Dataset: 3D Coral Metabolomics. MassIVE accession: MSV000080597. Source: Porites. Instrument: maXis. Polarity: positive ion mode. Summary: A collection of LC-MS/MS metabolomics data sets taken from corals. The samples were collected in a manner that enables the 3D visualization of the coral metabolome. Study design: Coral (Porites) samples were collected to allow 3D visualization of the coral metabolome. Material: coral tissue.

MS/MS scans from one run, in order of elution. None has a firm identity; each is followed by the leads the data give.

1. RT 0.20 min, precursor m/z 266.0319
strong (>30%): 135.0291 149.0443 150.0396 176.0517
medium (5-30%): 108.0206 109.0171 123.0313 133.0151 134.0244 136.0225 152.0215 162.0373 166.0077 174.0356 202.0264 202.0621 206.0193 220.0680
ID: Tentative formulas, best first: C8H12NO7S+ 0.14.

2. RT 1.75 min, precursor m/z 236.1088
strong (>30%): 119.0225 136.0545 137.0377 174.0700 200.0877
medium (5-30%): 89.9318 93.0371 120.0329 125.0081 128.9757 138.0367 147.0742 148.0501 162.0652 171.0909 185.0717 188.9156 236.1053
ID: Neutral losses: 2 H2O to 200.0877.

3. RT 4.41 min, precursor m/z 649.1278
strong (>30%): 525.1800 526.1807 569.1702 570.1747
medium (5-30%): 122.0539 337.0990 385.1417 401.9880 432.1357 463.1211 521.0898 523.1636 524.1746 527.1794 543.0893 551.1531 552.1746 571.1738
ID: Neutral losses: SO3 to 569.1702, H3PO4 to 551.1531.

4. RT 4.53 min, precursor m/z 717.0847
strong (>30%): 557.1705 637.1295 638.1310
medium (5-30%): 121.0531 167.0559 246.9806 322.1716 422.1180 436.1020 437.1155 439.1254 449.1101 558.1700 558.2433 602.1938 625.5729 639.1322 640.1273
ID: Ion C34H25N2O12S2+, likely [M+H]+ of C34H24N2O12S2; structure open. Class: Indoles and derivatives.
Annotated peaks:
637.1295 = C34H25N2O9S+ loss of SO3
Structure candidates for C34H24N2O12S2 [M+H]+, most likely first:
46% O=C1C(c2ccc(O)cc2)=c2c(c(-c3ccc(O)cc3)c(O)c3c2=c2cccc(OS(=O)(=O)O)c2=N3)N1CCc1ccc(OS(=O)(=O)O)cc1
54% none of these

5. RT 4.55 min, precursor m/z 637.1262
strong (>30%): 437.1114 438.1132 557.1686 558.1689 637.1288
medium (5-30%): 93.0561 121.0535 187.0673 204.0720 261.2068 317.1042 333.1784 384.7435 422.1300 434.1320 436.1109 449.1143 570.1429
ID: Ion C34H25N2O9S+, likely [M+H]+ of C34H24N2O9S; structure open. Class: Indoles and derivatives.
Annotated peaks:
557.1686 = C34H25N2O6+ loss of SO3
637.1288 = C34H25N2O9S+ (precursor)
Structure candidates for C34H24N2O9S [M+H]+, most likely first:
38% O=C1C(c2ccc(O)cc2)=c2c(c(-c3ccc(O)cc3)c(O)c3c2=c2cccc(OS(=O)(=O)O)c2=N3)N1CCc1ccc(O)cc1
24% Dictyodendrin C, O=C1C(c2ccc(O)cc2)=C2C(=C(c3ccc(O)cc3)C(=O)N2CCc2ccc(O)cc2)c2c1[nH]c1c(OS(=O)(=O)O)cccc21
38% none of these

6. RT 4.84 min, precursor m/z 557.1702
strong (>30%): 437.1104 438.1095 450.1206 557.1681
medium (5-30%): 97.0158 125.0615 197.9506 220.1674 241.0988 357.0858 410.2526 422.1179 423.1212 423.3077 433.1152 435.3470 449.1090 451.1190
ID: Ion formula probably C34H25N2O6+.
Annotated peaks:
241.0988 = C14H13N2O2+
357.0858 = C21H13N2O4+
422.1179 = C30H16NO2+ loss of C4H9NO4
423.1212 = C27H19O5+ loss of C7H6N2O
433.1152 = C27H17N2O4+ loss of C7H8O2
451.1190 = C28H19O6+ loss of C6H6N2
557.1681 = C34H25N2O6+ (precursor)
Structure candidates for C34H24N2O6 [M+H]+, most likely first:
29% dictyodendrin F, O=C1C(c2ccc(O)cc2)=C2C(=C(c3ccc(O)cc3)C(=O)N2CCc2ccc(O)cc2)c2c1[nH]c1c(O)cccc21
9% O=C1C(c2ccc(O)cc2)=c2c(c(-c3ccc(O)cc3)c(O)c3c2=c2cccc(O)c2=N3)N1CCc1ccc(O)cc1
62% none of these

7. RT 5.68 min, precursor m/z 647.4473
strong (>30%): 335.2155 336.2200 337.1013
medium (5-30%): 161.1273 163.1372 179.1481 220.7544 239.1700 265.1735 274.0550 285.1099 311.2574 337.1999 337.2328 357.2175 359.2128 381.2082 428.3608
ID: Ion formula probably C36H64NaO8+. A better scan would help confirm this. Much of the strong signal is not assigned to this ion.

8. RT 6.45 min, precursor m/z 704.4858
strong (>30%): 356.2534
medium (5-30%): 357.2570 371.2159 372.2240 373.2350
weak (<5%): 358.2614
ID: Tentative formulas, best first: C37H71NO9P+ 0.30.

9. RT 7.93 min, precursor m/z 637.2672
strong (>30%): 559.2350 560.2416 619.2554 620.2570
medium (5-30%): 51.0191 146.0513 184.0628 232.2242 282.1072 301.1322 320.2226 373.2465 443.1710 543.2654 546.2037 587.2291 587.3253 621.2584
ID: Neutral losses: H2O to 619.2554, C3H9NO2 to 546.2037.

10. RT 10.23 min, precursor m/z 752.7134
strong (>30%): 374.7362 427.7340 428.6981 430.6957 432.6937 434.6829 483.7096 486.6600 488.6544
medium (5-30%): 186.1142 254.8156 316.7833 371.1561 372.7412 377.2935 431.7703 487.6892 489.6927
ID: Ion formula probably C47H94NO5+. Much of the strong signal is not assigned to this ion.
